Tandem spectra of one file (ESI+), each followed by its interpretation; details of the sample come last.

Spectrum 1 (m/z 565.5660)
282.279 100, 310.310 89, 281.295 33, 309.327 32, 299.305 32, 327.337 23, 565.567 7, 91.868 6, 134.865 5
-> [M+H]+ of C36H72N2O2; probably N-[2-(hexadecanoylamino)ethyl]octadecanamide, CCCCCCCCCCCCCCCCCC(=O)NCCNC(=O)CCCCCCCCCCCCCCC or a near isomer. Likely class: Fatty Acyls. tR 17.1 min.
Peak formulas, by exact mass: m/z 281.295 C18H37N2+ | m/z 282.279 C18H36NO+ | m/z 299.305 C18H39N2O+ | m/z 309.327 C20H41N2+ | m/z 310.310 C20H40NO+ | m/z 327.337 C20H43N2O+ | m/z 565.567 C36H73N2O2+ precursor
Chance of each structure for C36H72N2O2 [M+H]+: N-[2-(hexadecanoylamino)ethyl]octadecanamide, CCCCCCCCCCCCCCCCCC(=O)NCCNC(=O)CCCCCCCCCCCCCCC 73% | something else 27%

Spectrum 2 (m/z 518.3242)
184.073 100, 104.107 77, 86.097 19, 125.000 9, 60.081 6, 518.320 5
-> C26H49NO7P+; most likely C26H48NO7P as [M+H]+. No structure assigned. Likely class: Glycerophospholipids. tR 9.5 min.
Peak formulas, by exact mass: m/z 60.081 C3H10N+ | m/z 86.097 C5H12N+ | m/z 104.107 C5H14NO+ | m/z 125.000 C2H6O4P+ | m/z 184.073 C5H15NO4P+ | m/z 518.320 C26H49NO7P+ precursor

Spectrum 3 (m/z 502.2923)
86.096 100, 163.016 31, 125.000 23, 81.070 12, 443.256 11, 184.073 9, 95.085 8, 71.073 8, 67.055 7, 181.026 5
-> C25H45NO7P+; most likely C25H44NO7P as [M+H]+. No structure assigned. Likely class: Glycerophospholipids. tR 10.2 min.
Peak formulas, by exact mass: m/z 67.055 C5H7+ | m/z 81.070 C6H9+ | m/z 86.096 C5H12N+ | m/z 95.085 C7H11+ | m/z 125.000 C2H6O4P+ | m/z 163.016 C5H8O4P+ | m/z 181.026 C5H10O5P+ | m/z 184.073 C5H15NO4P+ | m/z 443.256 C23H40O6P+ (loss of C2H5NO)
Chance of each structure for C25H44NO7P [M+H]+: C[N+](C)(C)CCOP(=O)([O-])OCC(O)COC(=O)CCCCCCCCCCc1ccccc1 (in silico) 8% | something else 92%

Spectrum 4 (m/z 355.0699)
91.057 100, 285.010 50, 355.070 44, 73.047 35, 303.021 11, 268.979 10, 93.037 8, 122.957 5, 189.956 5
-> Likely siloxane background ion. tR 13.1 min.

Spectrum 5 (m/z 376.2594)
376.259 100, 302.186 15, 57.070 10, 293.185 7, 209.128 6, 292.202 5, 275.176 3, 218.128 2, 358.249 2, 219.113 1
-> Likely CC(C)(C)C(=O)Nc1cc(NC(=O)C(C)(C)C)cc(NC(=O)C(C)(C)C)c1 (C21H33N3O3, [M+H]+). Likely class: Benzene and substituted derivatives. tR 8.7 min.
Peak formulas, by exact mass: m/z 57.070 C4H9+ (*C(C)(C)C) | m/z 209.128 C11H17N2O2+ (loss of C10H17NO) | m/z 218.128 C12H16N3O+ (loss of C9H18O2) | m/z 219.113 C12H15N2O2+ (loss of C9H19NO) | m/z 275.176 C16H23N2O2+ (*c1cc(NC(=O)C(C)(C)C)cc(NC(=O)C(C)(C)C)c1) | m/z 292.202 C16H26N3O2+ (*Nc1cc(NC(=O)C(C)(C)C)cc(NC(=O)C(C)(C)C)c1) | m/z 293.185 C16H25N2O3+ (loss of C5H9N) | m/z 302.186 C17H24N3O2+ (loss of C4H10O) | m/z 358.249 C21H32N3O2+ (loss of H2O) | m/z 376.259 C21H34N3O3+ precursor
Chance of each structure for C21H33N3O3 [M+H]+: CC(C)(C)C(=O)Nc1cc(NC(=O)C(C)(C)C)cc(NC(=O)C(C)(C)C)c1 74% | something else 26%

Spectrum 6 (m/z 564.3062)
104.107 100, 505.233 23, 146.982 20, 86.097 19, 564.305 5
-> Tentatively the lipid LPC 20:5 (C28H48NO7P, [M+Na]+). tR 9.6 min.
Peak formulas, by exact mass: m/z 86.097 C5H12N+ | m/z 104.107 C5H14NO+ | m/z 146.982 C2H5NaO4P+ | m/z 505.233 C25H39NaO7P+ (loss of C3H9N) | m/z 564.305 C28H48NNaO7P+ precursor

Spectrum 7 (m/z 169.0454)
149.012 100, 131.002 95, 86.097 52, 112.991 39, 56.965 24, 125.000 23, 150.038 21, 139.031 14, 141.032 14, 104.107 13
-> Unassigned. tR 10.6 min.

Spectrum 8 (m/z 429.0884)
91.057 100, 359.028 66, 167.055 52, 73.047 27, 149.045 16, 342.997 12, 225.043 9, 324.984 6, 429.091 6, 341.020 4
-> Likely siloxane background ion. tR 13.1 min.

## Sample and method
Source: Homo sapiens
Instrument: Q Exactive
Material: NIST SRM 1950 reference serum
Method: in-source fragmentation 20 eV
Title: Benchmarking dataset - NIST 1950 Serum - Dilutions and in-source fragmentation experiments
Keywords: Benchmarking
